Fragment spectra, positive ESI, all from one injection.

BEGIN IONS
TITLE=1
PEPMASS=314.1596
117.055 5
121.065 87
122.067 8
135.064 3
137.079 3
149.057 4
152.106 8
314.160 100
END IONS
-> Composition C15H24NO6+; not identified further. A better scan would help confirm this. RT 19 s.
Peak formulas, by exact mass: 117.055 C5H9O3+ (C10H15NO3 lost); 121.065 C8H9O+ (C7H15NO5 lost); 314.160 precursor

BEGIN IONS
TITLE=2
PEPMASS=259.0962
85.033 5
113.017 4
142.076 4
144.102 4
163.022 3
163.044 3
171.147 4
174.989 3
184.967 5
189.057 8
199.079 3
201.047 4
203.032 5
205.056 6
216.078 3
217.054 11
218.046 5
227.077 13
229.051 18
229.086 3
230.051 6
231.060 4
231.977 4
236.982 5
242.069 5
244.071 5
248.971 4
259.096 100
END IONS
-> Ion formula probably C15H15O4+. RT 22 s.

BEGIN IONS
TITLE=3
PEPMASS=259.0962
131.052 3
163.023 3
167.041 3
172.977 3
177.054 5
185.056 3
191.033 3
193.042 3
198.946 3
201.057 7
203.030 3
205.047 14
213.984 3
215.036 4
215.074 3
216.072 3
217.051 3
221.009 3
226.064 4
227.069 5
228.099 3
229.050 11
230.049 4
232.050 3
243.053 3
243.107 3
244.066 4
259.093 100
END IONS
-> Precursor loses CH4O to 227.069, C5H8 to 191.033. RT 23 s.

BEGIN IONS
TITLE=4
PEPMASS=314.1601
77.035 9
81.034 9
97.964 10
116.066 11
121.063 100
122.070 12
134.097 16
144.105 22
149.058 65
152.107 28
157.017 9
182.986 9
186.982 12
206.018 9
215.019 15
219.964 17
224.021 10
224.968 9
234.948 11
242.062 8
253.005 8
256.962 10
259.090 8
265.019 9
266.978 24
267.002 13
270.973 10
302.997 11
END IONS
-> Precursor loses C6H10O5 to 152.107, C6H12O6 to 134.097. Fragments with one fitting formula: 152.107 C9H14NO+, 134.097 C9H12N+, 81.034 C5H5O+. RT 23 s.

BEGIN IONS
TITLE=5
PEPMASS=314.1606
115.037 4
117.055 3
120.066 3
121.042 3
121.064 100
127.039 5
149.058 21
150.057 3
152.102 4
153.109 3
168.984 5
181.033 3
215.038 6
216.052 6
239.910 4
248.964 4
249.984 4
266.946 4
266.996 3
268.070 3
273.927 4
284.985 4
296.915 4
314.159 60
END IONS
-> Ion formula probably C15H24NO6+. A better scan would help confirm this. RT 25 s.
Peak formulas, by exact mass: 121.064 C8H9O+ (C7H15NO5 lost); 127.039 C6H7O3+ (C9H17NO3 lost); 314.159 precursor

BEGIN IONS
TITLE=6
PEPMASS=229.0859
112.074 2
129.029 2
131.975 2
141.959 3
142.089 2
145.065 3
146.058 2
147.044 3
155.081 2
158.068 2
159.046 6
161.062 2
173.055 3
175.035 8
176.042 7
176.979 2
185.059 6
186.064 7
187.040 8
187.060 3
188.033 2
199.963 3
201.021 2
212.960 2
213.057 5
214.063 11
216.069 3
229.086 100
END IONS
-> Composition C14H13O3+; not identified further. RT 27 s.

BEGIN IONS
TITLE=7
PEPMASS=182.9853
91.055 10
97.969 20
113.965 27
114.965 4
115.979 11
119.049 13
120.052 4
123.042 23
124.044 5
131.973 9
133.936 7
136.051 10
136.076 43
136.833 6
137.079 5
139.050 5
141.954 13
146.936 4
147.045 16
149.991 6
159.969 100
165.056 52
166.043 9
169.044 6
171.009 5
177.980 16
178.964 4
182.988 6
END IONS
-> Reads as inorganic or metal-containing ion. RT 27 s.

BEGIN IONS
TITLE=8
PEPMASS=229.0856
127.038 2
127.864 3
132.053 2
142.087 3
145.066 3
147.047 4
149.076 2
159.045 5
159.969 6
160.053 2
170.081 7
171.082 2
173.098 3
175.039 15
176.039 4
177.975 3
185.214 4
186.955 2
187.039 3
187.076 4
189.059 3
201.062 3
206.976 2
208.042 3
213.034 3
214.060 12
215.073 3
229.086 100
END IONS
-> Ion formula probably C14H13O3+. RT 28 s.

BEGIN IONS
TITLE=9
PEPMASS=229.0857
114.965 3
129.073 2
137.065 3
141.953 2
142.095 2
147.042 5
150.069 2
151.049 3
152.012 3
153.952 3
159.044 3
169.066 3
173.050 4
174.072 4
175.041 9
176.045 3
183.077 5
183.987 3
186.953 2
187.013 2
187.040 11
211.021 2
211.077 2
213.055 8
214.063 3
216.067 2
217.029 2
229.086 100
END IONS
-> Composition C14H13O3+; not identified further. RT 29 s.

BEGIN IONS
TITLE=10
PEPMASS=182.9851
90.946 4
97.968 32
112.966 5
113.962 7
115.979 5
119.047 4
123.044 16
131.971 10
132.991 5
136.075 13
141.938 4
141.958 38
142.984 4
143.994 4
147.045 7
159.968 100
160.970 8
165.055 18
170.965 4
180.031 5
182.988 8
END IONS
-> Reads as inorganic or metal-containing ion. RT 29 s.

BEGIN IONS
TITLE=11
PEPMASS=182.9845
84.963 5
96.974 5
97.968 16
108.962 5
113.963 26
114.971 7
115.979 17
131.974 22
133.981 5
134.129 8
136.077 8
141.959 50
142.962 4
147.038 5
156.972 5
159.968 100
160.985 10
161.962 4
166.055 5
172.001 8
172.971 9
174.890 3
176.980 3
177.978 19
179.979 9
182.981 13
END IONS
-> Reads as inorganic or metal-containing ion. RT 30 s.

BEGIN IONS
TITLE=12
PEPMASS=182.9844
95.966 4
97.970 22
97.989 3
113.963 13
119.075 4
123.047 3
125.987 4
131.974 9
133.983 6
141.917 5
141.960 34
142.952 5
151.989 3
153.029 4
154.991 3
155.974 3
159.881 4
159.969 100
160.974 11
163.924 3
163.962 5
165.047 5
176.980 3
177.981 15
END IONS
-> Reads as inorganic or metal-containing ion. RT 31 s.

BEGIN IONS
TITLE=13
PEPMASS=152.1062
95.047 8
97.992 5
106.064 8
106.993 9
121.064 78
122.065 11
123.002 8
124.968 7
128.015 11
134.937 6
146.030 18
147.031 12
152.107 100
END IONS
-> Likely formula C9H13NO ([M+H]+, ion C9H14NO+). A better scan would help confirm this. RT 31 s.
Possible structures for C9H13NO [M+H]+ (probability): N-Methyltyramine, CNCCc1ccc(O)cc1: 0.14; CNCc1ccc(OC)cc1: 0.05; none of these: 0.81
Peak formulas, by exact mass: 106.064 C7H8N+ (C2H6O lost); 121.064 C8H9O+ (CH5N lost); 152.107 precursor

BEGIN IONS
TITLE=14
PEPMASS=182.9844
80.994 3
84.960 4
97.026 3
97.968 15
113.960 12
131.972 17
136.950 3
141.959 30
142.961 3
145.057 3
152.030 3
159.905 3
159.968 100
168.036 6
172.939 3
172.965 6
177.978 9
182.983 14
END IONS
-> Reads as inorganic or metal-containing ion. RT 32 s.

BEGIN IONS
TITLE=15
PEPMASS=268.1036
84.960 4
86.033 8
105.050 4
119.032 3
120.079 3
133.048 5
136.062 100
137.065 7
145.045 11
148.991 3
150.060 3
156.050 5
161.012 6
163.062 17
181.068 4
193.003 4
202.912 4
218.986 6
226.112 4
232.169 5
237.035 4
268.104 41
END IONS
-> Likely formula C10H13N5O4 ([M+H]+, ion C10H14N5O4+). Likely class: Purine nucleosides. RT 32 s.
Possible structures for C10H13N5O4 [M+H]+ (probability): Adenosine, Nc1ncnc2c1ncn2C1OC(CO)C(O)C1O: 0.25; 2-(hydroxymethyl)-5-(2-imino-1H-purin-9-yl)oxolane-3,4-diol, N=c1nc2c(c[nH]1)ncn2C1OC(CO)C(O)C1O: 0.04; none of these: 0.71
Peak formulas, by exact mass: 136.062 C5H6N5+ (C5H8O4 lost); 268.104 precursor

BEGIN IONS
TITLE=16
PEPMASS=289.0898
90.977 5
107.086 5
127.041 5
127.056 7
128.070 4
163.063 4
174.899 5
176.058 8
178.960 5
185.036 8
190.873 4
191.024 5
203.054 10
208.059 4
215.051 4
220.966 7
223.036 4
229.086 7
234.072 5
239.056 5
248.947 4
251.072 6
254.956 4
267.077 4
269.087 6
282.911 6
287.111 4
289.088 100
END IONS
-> Composition C10H18NaO8+; not identified further. A better scan would help confirm this. RT 32 s.

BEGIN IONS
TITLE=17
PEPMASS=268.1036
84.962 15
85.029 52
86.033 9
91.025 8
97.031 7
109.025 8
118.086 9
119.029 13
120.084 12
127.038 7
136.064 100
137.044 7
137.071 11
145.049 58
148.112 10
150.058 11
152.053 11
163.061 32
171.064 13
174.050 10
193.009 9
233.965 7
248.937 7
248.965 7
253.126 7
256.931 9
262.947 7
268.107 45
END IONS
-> Composition C10H14N5O4+; not identified further. A better scan would help confirm this. RT 34 s.
Peak formulas, by exact mass: 85.029 C4H5O2+ (C6H9N5O2 lost); 127.038 C6H7O3+ (C4H7N5O lost); 137.071 C7H9N2O+ (C3H5N3O3 lost); 145.049 C6H9O4+ (C4H5N5 lost); 163.061 C7H7N4O+ (C3H7NO3 lost); 174.050 C5H8N3O4+ (C5H6N2 lost)

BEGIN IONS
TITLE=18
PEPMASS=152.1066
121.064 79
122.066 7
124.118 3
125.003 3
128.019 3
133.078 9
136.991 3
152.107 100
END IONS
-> Composition C9H14NO+; not identified further. A better scan would help confirm this. RT 35 s.
Peak formulas, by exact mass: 121.064 C8H9O+ (CH5N lost); 152.107 precursor

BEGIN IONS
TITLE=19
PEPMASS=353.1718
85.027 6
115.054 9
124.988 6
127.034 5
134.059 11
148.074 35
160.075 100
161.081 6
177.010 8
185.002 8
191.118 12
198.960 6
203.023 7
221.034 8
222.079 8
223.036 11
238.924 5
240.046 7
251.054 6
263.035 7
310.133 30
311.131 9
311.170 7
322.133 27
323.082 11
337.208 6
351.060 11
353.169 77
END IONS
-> Ion formula probably C17H25N2O6+. A better scan would help confirm this. RT 36 s.
Possible structures for C17H24N2O6 [M+H]+ (probability): CNCCc1c[nH]c2ccc(OC3OC(CO)C(O)C(O)C3O)cc12: 0.11; none of these: 0.89
Peak formulas, by exact mass: 115.054 C9H7+; 134.059 C8H8NO+; 148.074 C9H10NO+; 160.075 C10H10NO+ (C7H15NO5 lost); 191.118 C11H15N2O+ (C6H10O5 lost); 251.054 C12H11O6+ (C5H14N2 lost); 353.169 precursor

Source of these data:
Sample origin: Citrus sinensis
Acquired on: maXis 4G
Preparation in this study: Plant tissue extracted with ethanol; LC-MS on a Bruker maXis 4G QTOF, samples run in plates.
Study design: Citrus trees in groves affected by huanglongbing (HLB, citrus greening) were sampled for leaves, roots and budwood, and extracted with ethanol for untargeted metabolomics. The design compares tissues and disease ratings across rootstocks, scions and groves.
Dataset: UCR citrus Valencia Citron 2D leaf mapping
